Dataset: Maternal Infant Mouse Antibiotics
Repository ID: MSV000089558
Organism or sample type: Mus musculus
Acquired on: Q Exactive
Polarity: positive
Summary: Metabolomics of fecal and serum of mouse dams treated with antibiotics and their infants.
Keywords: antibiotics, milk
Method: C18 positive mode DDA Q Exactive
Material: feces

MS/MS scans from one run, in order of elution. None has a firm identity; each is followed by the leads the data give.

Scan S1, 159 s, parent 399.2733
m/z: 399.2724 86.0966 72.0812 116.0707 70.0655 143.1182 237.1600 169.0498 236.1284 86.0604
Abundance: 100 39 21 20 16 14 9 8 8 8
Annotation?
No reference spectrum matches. Formula: undetermined. By mass alone: 169.0498 C8H9O4+, 143.1182 C7H15N2O+, 116.0707 C5H10NO2+, 86.0966 C5H12N+, 86.0604 C4H8NO+, 72.0812 C4H10N+, 70.0655 C4H8N+. Commonly read as 86.0966 (leucine or isoleucine immonium), 70.0655 (proline immonium), though other structures fit.

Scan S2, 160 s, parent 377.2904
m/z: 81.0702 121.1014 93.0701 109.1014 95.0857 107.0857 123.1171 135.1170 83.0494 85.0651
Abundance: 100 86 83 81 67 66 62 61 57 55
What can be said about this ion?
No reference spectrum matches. Formula: undetermined. By mass alone: 135.1170 C10H15+, 123.1171 C9H15+, 109.1014 C8H13+, 107.0857 C8H11+, 95.0857 C7H11+, 93.0701 C7H9+, 85.0651 C5H9O+, 83.0494 C5H7O+, 81.0702 C6H9+.

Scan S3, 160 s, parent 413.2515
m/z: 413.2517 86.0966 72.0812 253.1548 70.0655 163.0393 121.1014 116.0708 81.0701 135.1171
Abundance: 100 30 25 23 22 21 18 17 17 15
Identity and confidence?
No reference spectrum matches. Formula: undetermined. By mass alone: 135.1171 C10H15+, 116.0708 C5H10NO2+, 86.0966 C5H12N+, 81.0701 C6H9+, 72.0812 C4H10N+, 70.0655 C4H8N+. Commonly read as 86.0966 (leucine or isoleucine immonium), 70.0655 (proline immonium), though other structures fit.
